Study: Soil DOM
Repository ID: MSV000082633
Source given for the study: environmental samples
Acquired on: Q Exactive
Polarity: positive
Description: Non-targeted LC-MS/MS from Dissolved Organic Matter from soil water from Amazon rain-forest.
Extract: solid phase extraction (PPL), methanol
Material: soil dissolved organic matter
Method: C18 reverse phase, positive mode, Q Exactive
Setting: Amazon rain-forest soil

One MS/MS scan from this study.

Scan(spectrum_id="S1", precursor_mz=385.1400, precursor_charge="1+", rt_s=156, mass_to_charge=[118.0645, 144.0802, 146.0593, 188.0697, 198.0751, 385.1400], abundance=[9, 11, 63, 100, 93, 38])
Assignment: Small ions: 144.0802 C10H10N+, 118.0645 C8H8N+.
